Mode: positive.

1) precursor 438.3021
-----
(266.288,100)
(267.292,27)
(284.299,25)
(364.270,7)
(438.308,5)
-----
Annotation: Best ion formula, uncertain: C21H45NO6P+. This ion alone may not settle the call. Retention time: 401 s.

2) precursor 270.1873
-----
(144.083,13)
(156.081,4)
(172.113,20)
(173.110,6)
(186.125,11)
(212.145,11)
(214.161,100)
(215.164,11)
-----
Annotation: Ion formula C18H24NO+; adduct and structure open. This scan alone may not settle the call. Retention time: 424 s.

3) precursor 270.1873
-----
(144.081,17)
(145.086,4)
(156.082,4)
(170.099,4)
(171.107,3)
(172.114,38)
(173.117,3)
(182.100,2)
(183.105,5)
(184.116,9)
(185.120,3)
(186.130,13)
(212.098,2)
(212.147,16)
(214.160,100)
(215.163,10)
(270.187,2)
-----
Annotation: C18H24NO+; most likely C18H23NO as [M+H]+. No structure assigned. This scan alone may not settle the call. Estimated probability 0.83. Retention time: 426 s.
Annotated peaks: 270.187 C18H24NO+ precursor; 214.160 C15H20N+; 144.081 C10H10N+

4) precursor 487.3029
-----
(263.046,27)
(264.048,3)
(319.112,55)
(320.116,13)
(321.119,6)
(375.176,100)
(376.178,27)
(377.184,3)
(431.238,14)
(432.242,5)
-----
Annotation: Best ion formula, uncertain: C29H44O4P+. Retention time: 455 s.

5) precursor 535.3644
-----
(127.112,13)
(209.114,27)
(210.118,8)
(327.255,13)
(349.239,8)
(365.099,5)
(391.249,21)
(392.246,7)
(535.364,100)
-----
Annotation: Best ion formula, uncertain: C29H52NaO7+. Retention time: 538 s.
Annotated peaks: 535.364 C29H52NaO7+ precursor; 349.239 C21H33O4+; 327.255 C19H35O4+; 209.114 C10H18NaO3+; 127.112 C8H15O+

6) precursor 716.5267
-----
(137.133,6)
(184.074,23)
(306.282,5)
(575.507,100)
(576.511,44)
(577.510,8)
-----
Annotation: Best ion formula, uncertain: C39H75NO8P+. This scan alone may not settle the call. Estimated probability 0.66. Retention time: 538 s.
Annotated peaks: 575.507 C37H67O4+; 137.133 C10H17+

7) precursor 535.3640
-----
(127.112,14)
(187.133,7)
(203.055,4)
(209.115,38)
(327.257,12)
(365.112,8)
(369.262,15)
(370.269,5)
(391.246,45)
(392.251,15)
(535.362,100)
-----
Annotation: Best ion formula, uncertain: C29H52NaO7+. Retention time: 539 s.
Annotated peaks: 535.362 C29H52NaO7+ precursor; 391.246 C21H36NaO5+; 203.055 C8H11O6+; 187.133 C10H19O3+; 127.112 C8H15O+

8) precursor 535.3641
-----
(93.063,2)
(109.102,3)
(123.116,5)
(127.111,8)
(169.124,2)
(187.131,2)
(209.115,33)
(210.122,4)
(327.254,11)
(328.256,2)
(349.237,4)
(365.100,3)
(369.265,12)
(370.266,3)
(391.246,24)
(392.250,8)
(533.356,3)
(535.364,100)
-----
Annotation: Best ion formula, uncertain: C29H52NaO7+. Retention time: 541 s.
Annotated peaks: 535.364 C29H52NaO7+ precursor; 391.246 C21H36NaO5+; 369.265 C21H37O5+; 327.254 C19H35O4+; 187.131 C10H19O3+; 127.111 C8H15O+; 123.116 C9H15+; 109.102 C8H13+

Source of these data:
Organism or sample type: Homo sapiens
Mass spectrometer: maXis
Study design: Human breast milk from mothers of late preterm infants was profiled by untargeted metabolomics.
Preparation in this study: Milk extracted with ethanol; C18 reversed-phase UPLC on a Bruker maXis Impact, positive mode LC-MS/MS.
Extract: ethanol
Method: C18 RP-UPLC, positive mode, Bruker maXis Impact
Material: breast milk
Clinical group: healthy
Accession: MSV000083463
